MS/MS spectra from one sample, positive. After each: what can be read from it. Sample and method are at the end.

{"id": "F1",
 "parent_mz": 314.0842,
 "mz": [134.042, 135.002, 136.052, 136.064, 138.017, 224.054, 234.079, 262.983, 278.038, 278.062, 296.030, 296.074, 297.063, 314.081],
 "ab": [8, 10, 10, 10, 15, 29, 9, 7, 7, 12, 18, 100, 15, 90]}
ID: Ion formula probably C11H17NNaO8+. A better scan would help confirm this. (p = 0.69). Elutes at 0.3 min.
Assigned peaks: 314.081 C11H17NNaO8+ precursor; 296.074 C11H15NNaO7+ (H2O lost)

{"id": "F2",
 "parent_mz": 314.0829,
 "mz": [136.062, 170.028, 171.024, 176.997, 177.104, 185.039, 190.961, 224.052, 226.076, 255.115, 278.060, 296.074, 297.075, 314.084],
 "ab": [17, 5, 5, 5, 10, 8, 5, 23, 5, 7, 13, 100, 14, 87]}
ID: Ion formula probably C11H17NNaO8+. A better scan would help confirm this. (p = 0.69). Elutes at 0.3 min.
Assigned peaks: 314.084 C11H17NNaO8+ precursor; 296.074 C11H15NNaO7+ (H2O lost); 224.052 C8H11NNaO5+ (C3H6O3 lost)

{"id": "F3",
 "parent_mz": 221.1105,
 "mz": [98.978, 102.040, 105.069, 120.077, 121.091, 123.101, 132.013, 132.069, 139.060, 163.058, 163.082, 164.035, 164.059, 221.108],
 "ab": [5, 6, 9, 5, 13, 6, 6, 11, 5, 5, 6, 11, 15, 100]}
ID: Composition C12H17N2S+; not identified further. A better scan would help confirm this. Elutes at 2.9 min.

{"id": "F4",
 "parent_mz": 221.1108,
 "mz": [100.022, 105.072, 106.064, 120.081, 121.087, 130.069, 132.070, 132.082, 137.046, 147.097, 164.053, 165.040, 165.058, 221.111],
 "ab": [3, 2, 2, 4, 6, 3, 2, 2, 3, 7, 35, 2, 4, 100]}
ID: Tentatively Xylazine, Cc1cccc(C)c1NC1=NCCCS1 (C12H16N2S, [M+H]+). Class: Benzene and substituted derivatives. (p = 0.64). Elutes at 2.9 min.
Assigned peaks: 221.111 C12H17N2S+ precursor; 164.053 C9H10NS+ (C3H7N lost); 132.082 C9H10N+ (C3H7NS lost); 130.069 C6H12NS+ (C6H5N lost); 120.081 C8H10N+; 106.064 C7H8N+; 105.072 C5H13S+; 100.022 C4H6NS+
Structure candidates for C12H16N2S [M+H]+, most likely first: Xylazine, Cc1cccc(C)c1NC1=NCCCS1, p=64%; not listed, p=36%

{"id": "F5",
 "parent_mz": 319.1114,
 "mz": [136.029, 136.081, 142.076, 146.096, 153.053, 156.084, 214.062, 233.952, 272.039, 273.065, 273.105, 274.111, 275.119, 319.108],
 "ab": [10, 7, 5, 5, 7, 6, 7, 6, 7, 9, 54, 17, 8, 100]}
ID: Losses from the precursor: CH2O2 to 273.105. Low-mass fragments fit 146.096 C10H12N+. Elutes at 2.9 min.

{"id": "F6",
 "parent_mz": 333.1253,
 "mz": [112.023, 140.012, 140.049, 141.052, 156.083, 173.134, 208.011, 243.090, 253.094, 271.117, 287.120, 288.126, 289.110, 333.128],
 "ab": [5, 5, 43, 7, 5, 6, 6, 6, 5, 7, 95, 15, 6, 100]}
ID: Ion C17H21N2O3S+, likely [M+H]+ of C17H20N2O3S; structure open. A better scan would help confirm this. (p = 0.72). Elutes at 3.0 min.
Assigned peaks: 333.128 C17H21N2O3S+ precursor; 287.120 C16H19N2OS+ (CH2O2 lost); 243.090 C17H11N2+ (H10O3S lost); 173.134 C13H17+; 156.083 C8H14NS+; 140.049 C10H6N+

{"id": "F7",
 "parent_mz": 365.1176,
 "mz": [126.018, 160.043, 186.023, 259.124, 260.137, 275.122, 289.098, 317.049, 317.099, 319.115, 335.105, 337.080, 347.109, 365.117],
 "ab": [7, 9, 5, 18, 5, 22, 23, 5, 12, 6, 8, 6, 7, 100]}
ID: Losses from the precursor: H2O to 347.109, CH2O to 335.105. Elutes at 3.0 min.

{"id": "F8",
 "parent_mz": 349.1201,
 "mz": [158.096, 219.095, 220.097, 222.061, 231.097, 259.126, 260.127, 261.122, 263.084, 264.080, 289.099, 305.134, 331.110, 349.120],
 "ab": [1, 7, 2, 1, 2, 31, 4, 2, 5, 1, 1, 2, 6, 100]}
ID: Losses from the precursor: H2O to 331.110. Formula candidates: C17H21N2O4S+ (score 0.75, explains 87%). If right, neutral C17H20N2O4S, [M+H]+. Assuming C17H21N2O4S+: main product ions: 331.110 C17H19N2O3S+, 305.134 C16H21N2O2S+, 289.099 C15H17N2O2S+, 263.084 C13H15N2O2S+, 261.122 C14H17N2O3+, 259.126 C15H19N2S+, 219.095 C12H15N2S+. Elutes at 3.2 min.

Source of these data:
Source given for the study: animalia
Mass spectrometer: maXis
Preparation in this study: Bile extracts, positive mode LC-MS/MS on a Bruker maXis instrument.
Material: bile
Method: positive mode LC-MS/MS, maXis
Data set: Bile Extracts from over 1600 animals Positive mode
